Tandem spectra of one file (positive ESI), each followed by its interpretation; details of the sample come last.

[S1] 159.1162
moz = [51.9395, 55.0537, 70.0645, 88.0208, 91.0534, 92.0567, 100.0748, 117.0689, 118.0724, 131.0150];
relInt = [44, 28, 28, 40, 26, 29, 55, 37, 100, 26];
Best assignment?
Losses from the precursor: C3H6 to 117.0689, C5H8 to 91.0534. Low-mass fragments fit 117.0689 C9H9+, 91.0534 C7H7+, 55.0537 C4H7+. Often a marker: 91.0534 (benzyl or tropylium); isomers are possible. tR 757 s.

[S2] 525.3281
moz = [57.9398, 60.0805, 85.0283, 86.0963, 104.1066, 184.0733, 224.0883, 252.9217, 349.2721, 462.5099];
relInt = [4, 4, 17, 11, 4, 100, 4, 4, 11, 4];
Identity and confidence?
Best ion formula, uncertain: C24H50N2O8P+. This scan alone may not settle the call. tR 754 s.

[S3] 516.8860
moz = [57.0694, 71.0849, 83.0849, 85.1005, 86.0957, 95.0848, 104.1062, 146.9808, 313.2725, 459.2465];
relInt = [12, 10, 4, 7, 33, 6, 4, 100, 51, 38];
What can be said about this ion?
Low-mass fragments fit 95.0848 C7H11+, 86.0957 C5H12N+, 85.1005 C6H13+, 71.0849 C5H11+, 57.0694 C4H9+. tR 785 s.

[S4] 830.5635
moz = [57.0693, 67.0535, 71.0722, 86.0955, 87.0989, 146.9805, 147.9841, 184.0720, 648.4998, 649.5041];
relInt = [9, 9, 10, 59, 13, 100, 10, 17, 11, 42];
ion = ["C4H9+", "C5H7+", "", "C5H12N+", "", "C2H5NaO4P+", "", "", "", ""]
What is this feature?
Best ion formula, uncertain: C46H82NNaO8P+. Class: Glycerophospholipids. Estimated probability 0.69. tR 827 s.

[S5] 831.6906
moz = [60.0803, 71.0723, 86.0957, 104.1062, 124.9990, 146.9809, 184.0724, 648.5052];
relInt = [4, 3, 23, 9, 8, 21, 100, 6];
ion = ["", "", "C5H12N+", "C5H14NO+", "C2H6O4P+", "", "C5H15NO4P+", ""]
What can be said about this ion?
Best ion formula, uncertain: C47H96N2O7P+. Another ion of the same compound would help confirm this. Estimated probability 0.79. tR 773 s.

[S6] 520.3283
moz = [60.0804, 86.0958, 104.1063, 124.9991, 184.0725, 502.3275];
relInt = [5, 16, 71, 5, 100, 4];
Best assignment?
Low-mass fragments fit 104.1063 C5H14NO+, 86.0958 C5H12N+, 60.0804 C3H10N+. Often a marker: 104.1063 (choline); isomers are possible. tR 788 s.

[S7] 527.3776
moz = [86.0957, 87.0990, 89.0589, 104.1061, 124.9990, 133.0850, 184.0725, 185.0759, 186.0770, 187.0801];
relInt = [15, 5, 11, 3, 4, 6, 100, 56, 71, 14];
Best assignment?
Low-mass fragments fit 133.0850 C6H13O3+, 89.0589 C4H9O2+, 86.0957 C5H12N+. Ranked ion formulas (unconfirmed): C27H51N4O6+ 0.19. tR 810 s.

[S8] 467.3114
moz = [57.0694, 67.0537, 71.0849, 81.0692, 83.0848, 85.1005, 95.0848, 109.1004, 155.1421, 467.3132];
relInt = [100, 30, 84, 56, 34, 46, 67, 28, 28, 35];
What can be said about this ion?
Low-mass fragments fit 155.1421 C10H19O+, 109.1004 C8H13+, 95.0848 C7H11+, 85.1005 C6H13+, 83.0848 C6H11+, 81.0692 C6H9+, 71.0849 C5H11+, 67.0537 C5H7+, 57.0694 C4H9+. tR 813 s.

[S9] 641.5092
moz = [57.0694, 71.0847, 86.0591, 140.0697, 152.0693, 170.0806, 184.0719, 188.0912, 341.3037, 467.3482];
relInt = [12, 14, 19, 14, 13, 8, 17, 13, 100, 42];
ion = ["C4H9+", "C5H11+", "", "", "", "", "C9H12O4+•", "", "C21H41O3+", ""]
Which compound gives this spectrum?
Best ion formula, uncertain: C39H70NaO5+. tR 812 s.

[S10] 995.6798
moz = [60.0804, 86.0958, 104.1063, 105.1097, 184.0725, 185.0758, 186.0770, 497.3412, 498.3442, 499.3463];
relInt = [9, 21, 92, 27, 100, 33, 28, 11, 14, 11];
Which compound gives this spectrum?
Low-mass fragments fit 104.1063 C5H14NO+, 86.0958 C5H12N+, 60.0804 C3H10N+. Often a marker: 104.1063 (choline); isomers are possible. tR 791 s.

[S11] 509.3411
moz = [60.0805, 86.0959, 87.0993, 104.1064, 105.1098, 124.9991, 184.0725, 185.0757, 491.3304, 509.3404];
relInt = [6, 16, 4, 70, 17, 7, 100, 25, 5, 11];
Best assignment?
A weak lead: LPC 17:1, C25H50NO7P, [M+H]+. What was isolated is the M+1 isotope of that ion. Estimated probability 0.69. tR 787 s.

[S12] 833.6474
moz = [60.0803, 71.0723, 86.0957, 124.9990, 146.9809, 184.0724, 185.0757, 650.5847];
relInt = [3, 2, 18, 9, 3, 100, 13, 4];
ion = ["", "", "C5H12N+", "", "", "", "", ""]
What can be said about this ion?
Best ion formula, uncertain: C47H91N2NaO6P+. Estimated probability 0.67. tR 757 s.

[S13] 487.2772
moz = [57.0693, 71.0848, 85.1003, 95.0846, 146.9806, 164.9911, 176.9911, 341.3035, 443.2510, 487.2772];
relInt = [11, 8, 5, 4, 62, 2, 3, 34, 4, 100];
ion = ["C4H9+", "C5H11+", "C6H13+", "C7H11+", "C2H5NaO4P+", "", "C3H7NaO5P+", "C21H41O3+", "", "C23H45NaO7P+ (precursor)"]
Best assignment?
Best ion formula, uncertain: C23H45NaO7P+. Possibly formed in the source. Estimated probability 0.80. tR 817 s.

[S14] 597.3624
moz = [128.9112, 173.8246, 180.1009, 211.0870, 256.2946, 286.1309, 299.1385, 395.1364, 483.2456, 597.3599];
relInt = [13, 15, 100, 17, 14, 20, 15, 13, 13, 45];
ion = ["", "", "C10H14NO2+", "", "", "C19H16N3+", "C20H17N3+•", "", "C27H35N2O6+", "C33H49N4O6+ (precursor)"]
What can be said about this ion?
Tentatively Stercobilinogen, CCC1C(=O)NC(Cc2[nH]c(Cc3[nH]c(CC4NC(=O)C(C)C4CC)c(C)c3CCC(=O)O)c(CCC(=O)O)c2C)C1C (C33H48N4O6, [M+H]+). Estimated probability 0.60. tR 758 s.

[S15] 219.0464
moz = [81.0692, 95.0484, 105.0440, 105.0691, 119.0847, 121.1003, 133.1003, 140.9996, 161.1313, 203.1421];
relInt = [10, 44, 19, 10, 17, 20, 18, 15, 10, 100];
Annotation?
Ion formula C12H11O2S+; adduct and structure open. tR 768 s.

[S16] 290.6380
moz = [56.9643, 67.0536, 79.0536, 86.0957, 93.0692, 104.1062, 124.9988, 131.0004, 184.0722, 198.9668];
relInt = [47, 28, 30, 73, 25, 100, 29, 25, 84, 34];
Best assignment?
Low-mass fragments fit 86.0957 C5H12N+, 79.0536 C6H7+, 67.0536 C5H7+. tR 772 s.

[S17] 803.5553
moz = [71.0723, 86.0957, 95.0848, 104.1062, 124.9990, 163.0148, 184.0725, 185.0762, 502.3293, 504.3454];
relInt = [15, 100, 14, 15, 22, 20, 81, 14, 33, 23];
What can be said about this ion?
Low-mass fragments fit 104.1062 C5H14NO+, 95.0848 C7H11+, 86.0957 C5H12N+. Often a marker: 104.1062 (choline); isomers are possible. tR 801 s.

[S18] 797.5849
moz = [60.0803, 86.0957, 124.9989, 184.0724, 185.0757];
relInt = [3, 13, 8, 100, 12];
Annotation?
Best ion formula, uncertain: C45H83NO8P+. tR 804 s.

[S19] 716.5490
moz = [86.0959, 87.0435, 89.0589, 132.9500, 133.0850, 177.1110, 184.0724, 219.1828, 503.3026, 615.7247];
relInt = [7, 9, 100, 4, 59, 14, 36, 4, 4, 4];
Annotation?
Low-mass fragments fit 133.0850 C6H13O3+, 89.0589 C4H9O2+, 87.0435 C4H7O2+, 86.0959 C5H12N+. Often a marker: 133.0850 (polyethylene glycol unit), 89.0589 (polyethylene glycol unit); isomers are possible. tR 823 s.

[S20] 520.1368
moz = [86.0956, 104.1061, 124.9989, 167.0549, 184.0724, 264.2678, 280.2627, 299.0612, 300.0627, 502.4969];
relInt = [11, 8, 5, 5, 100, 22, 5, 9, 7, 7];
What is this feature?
Low-mass fragments fit 104.1061 C5H14NO+, 86.0956 C5H12N+. tR 769 s.

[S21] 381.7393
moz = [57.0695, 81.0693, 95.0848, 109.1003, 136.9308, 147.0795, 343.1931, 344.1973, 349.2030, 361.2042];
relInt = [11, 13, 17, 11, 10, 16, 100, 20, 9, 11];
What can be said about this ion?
Low-mass fragments fit 109.1003 C8H13+, 95.0848 C7H11+, 81.0693 C6H9+, 57.0695 C4H9+. tR 839 s.

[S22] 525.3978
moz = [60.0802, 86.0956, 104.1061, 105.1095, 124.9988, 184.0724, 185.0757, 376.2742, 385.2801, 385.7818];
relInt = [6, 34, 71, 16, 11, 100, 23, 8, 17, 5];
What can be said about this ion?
Low-mass fragments fit 104.1061 C5H14NO+, 86.0956 C5H12N+, 60.0802 C3H10N+. Often a marker: 104.1061 (choline); isomers are possible. tR 830 s.

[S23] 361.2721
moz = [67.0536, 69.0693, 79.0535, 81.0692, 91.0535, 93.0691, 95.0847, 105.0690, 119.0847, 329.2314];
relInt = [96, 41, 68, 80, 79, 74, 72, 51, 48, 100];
ion = ["C5H7+", "C5H9+", "C6H7+", "C6H9+", "C7H7+", "C7H9+", "C7H11+", "C8H9+", "C9H11+", ""]
What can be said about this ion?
Ion formula C23H37O3+; adduct and structure open. Estimated probability 1.00. tR 839 s.

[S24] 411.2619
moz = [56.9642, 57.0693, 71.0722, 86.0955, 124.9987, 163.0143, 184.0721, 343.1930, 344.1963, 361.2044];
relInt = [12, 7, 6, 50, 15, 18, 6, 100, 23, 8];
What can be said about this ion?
Low-mass fragments fit 86.0955 C5H12N+, 57.0693 C4H9+. tR 759 s.

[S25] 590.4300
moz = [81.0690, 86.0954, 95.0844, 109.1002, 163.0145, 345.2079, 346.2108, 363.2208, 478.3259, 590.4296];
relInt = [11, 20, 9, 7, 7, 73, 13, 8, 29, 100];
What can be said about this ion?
Low-mass fragments fit 109.1002 C8H13+, 95.0844 C7H11+, 86.0954 C5H12N+, 81.0690 C6H9+. tR 826 s.

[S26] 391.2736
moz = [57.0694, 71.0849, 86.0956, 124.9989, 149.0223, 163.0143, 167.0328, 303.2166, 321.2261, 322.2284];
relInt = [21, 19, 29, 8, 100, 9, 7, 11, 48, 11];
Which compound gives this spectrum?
Low-mass fragments fit 86.0956 C5H12N+, 71.0849 C5H11+, 57.0694 C4H9+. Often a marker: 86.0956 (leucine or isoleucine immonium); isomers are possible. tR 768 s.

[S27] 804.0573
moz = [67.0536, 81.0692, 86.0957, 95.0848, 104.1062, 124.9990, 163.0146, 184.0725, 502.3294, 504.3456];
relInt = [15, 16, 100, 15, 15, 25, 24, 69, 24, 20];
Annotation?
Low-mass fragments fit 104.1062 C5H14NO+, 95.0848 C7H11+, 86.0957 C5H12N+, 81.0692 C6H9+, 67.0536 C5H7+. Often a marker: 104.1062 (choline); isomers are possible. tR 801 s.

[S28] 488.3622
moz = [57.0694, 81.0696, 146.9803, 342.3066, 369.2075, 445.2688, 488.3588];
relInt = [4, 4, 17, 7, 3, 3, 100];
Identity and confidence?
Low-mass fragments fit 81.0696 C6H9+, 57.0694 C4H9+. tR 813 s.

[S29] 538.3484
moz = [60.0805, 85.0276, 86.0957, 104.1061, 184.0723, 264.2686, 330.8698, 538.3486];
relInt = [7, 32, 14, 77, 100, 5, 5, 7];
ion = ["C3H10N+", "C4H5O2+", "C5H12N+", "C5H14NO+", "C5H15NO4P+", "", "", "C26H53NO8P+ (precursor)"]
Annotation?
Probably LPC 18:1;O, C26H52NO8P, as [M+H]+. Estimated probability 0.89. tR 760 s.

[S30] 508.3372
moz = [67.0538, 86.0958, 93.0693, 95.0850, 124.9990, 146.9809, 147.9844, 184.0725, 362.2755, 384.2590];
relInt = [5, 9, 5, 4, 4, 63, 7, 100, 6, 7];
ion = ["C5H7+", "C5H12N+", "C7H9+", "C7H11+", "C2H6O4P+", "", "", "C5H15NO4P+", "", ""]
What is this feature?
A weak lead: LPC 17:1, C25H50NO7P, [M+H]+. Estimated probability 0.58. tR 782 s.

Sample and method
Species: Homo sapiens
Instrument: Orbitrap Fusion Lumos
Group: suite 2 material A
Extract: cold ethanol protein precipitation
Material: plasma (NIST RM 8231 suite)
Method: C18 HSS T3, positive mode
Dataset: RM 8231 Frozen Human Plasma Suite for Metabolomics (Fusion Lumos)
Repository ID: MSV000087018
